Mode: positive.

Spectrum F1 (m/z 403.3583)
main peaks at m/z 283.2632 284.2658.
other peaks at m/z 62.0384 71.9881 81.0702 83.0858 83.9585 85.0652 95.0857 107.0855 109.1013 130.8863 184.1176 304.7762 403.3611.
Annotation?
Fragments with one fitting formula: 109.1013 C8H13+, 107.0855 C8H11+, 83.0858 C6H11+. It comes off at 6.6 min.

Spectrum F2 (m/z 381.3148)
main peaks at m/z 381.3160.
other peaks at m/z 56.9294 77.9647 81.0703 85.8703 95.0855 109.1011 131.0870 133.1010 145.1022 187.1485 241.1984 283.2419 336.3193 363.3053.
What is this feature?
Best ion formula, uncertain: C27H41O+. It comes off at 6.7 min.
Peak formulas, by exact mass: 381.3160 C27H41O+ precursor; 363.3053 C27H39+; 283.2419 C21H31+; 187.1485 C14H19+; 145.1022 C11H13+; 133.1010 C10H13+; 109.1011 C8H13+; 95.0855 C7H11+; 81.0703 C6H9+
Candidates, with the chance of each: C=C1C(=CC=C2CCCC3(C)C(CC=CC(O)C4CC4)CCC23)CCCC1C as [M+H]+, p=0.13; CC(C)=CCCC(C)C1CCC2C3C=CC4=CC(=O)CCC4(C)C3CCC12C as [M+H]+, p=0.11; C=C1CCCCC1=CC=C1CCCC2(C)C1CCC2C(C)CC#CC(C)(C)O as [M+H]+, p=0.07; 9,10-seco-5,7,10(19),23-cholestatetraene-3,25-diol, C=C1CCC(O)CC1=CC=C1CCCC2(C)C1CCC2C(C)CC=CC(C)(C)O as [M+H-H2O]+, p=0.04; something else, p=0.65

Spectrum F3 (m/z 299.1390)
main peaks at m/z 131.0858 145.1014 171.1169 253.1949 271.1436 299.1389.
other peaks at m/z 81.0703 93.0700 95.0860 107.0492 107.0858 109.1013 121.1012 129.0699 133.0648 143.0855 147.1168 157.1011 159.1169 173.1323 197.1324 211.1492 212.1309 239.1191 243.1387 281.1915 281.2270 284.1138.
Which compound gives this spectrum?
Best ion formula, uncertain: C17H19N2O3+. The call may need more than this one scan. It comes off at 4.4 min.
Peak formulas, by exact mass: 299.1389 C17H19N2O3+ precursor; 271.1436 C16H19N2O2+; 243.1387 C16H19O2+; 239.1191 C15H15N2O+; 212.1309 C14H16N2+•; 211.1492 C16H19+; 197.1324 C15H17+; 173.1323 C13H17+; 171.1169 C13H15+; 159.1169 C12H15+; 157.1011 C12H13+; 147.1168 C11H15+; 145.1014 C11H13+; 143.0855 C11H11+; 133.0648 C9H9O+; 131.0858 C10H11+; 129.0699 C10H9+; 121.1012 C9H13+; 109.1013 C8H13+; 107.0858 C8H11+; 107.0492 C7H7O+; 95.0860 C7H11+; 93.0700 C7H9+; 81.0703 C6H9+

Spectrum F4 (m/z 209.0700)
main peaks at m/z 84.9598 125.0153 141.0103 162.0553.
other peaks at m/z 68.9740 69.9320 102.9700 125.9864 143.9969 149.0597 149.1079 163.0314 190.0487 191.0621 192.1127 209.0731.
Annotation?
Probably not a sample metabolite as such: calcium adduct ion, CaC7H16NO2Na+. It comes off at 2.0 min.

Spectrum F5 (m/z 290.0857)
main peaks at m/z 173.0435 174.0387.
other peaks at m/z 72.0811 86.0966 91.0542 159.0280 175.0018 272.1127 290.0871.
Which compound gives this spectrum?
Tentatively 2'-Deoxyguanosine, N=c1nc(O)c2ncn(C3CC(O)C(CO)O3)c2[nH]1 or a related isomer (C10H13N5O4, [M+Na]+). It comes off at 0.5 min.
Peak formulas, by exact mass: 290.0871 C10H13N5NaO4+ precursor; 174.0387 C5H5N5NaO+; 173.0435 C6H6N4NaO+; 159.0280 C5H4N4NaO+; 91.0542 C7H7+
Candidates for C10H13N5O4 [M+Na]+, with the chance of each: 2'-Deoxyguanosine, N=c1nc(O)c2ncn(C3CC(O)C(CO)O3)c2[nH]1, p=0.37; Nc1nc(=O)c2ncn(C3OC(CO)CC3O)c2[nH]1, p=0.05; Nn1cnc2c(ncn2C2CC(O)C(CO)O2)c1=O, p=0.05; something else, p=0.53

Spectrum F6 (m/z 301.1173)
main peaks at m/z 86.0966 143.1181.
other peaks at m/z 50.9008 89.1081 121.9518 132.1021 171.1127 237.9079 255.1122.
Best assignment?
Best ion formula, uncertain: C16H17N2O4+. A better scan would help confirm this. It comes off at 2.8 min.

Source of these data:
Sample origin: Rattus norvegicus
Instrument: Q Exactive
Preparation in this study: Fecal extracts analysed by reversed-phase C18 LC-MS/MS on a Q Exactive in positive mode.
Sample metadata: treatment: control diet; setting: normal light-dark cycle; material: feces
Title: ONR Primary - Rat - fecal
